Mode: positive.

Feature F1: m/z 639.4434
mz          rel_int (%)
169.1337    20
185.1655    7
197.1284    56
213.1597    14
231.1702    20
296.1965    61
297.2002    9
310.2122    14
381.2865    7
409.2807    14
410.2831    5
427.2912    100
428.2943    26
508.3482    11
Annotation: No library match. No confident formula. Elutes at 5.8 min.

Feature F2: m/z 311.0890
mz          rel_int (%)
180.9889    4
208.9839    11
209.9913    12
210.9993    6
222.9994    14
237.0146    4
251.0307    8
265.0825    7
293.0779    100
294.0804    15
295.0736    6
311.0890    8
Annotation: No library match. Candidate ion formulas, none certain: C11H20O8P+ (score 0.62, explains 66%). Top candidate: [M+H]+ of C11H19O8P. Under C11H20O8P+: assigned ions: 293.0779 C11H18O7P+, 265.0825 C10H18O6P+, 251.0307 C8H12O7P+, 237.0146 C7H10O7P+, 222.9994 C6H8O7P+, 210.9993 C5H8O7P+, 208.9839 C5H6O7P+, 180.9889 C4H6O6P+. Precursor loses H2O to 293.0779. Elutes at 12.1 min.

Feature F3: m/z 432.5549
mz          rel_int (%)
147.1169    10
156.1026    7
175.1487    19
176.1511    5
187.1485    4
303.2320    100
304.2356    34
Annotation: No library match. No confident formula. By mass alone: 156.1026 C8H14NO2+, 147.1169 C11H15+. Elutes at 13.1 min.

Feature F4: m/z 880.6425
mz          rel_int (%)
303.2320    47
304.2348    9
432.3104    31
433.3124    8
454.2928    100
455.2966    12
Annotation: Ion formula probably C52H86N3O8+. Another ion of the same compound would help confirm this. Estimated probability 0.52. Elutes at 13.3 min.
Annotated peaks: m/z 303.2320 C20H31O2+ | m/z 432.3104 C26H42NO4+

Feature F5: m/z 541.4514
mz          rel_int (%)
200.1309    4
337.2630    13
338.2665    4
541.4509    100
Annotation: Ion formula probably C38H57N2+. A better scan would help confirm this. Estimated probability 0.89. Elutes at 15.8 min.
Annotated peaks: m/z 200.1309 C13H16N2+• | m/z 337.2630 C23H33N2+ | m/z 541.4509 C38H57N2+ (precursor)
Possible structures for C38H56N2 [M+H]+ (probability): Sandacrabin A, CC(C)=CCCC(C)=CCCC(C)=CCn1c(C=C(C)CCC=C(C)CCC=C(C)C)nc2cc(C)c(C)cc21: 0.14 | not listed: 0.86

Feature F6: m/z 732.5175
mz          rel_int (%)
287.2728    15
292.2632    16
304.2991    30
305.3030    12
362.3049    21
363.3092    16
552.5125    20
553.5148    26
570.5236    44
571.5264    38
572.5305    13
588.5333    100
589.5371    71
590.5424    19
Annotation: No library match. Candidate ion formulas, none certain: C39H75NO9P+ (score 0.21, explains 90%). Elutes at 16.5 min.

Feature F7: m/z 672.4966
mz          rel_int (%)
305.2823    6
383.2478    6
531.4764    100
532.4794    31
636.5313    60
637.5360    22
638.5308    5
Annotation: Ion formula C37H71NO7P+; adduct and structure open. Elutes at 19.9 min.

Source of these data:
Sample origin: Sorangium cellulosum
MS platform: maXis 4G
Study design: Method development for SPL-MS2, a data acquisition approach for LC-MS2 of myxobacterial extracts, compared with standard auto-MS2. Two Sorangium cellulosum strains were grown in several media, and extracts pooled from three biological replicates were measured in technical triplicate, together with medium blanks.
Strain: So ce38
Method: SPL-MS2
Medium: M medium
Extract: culture extract
Project: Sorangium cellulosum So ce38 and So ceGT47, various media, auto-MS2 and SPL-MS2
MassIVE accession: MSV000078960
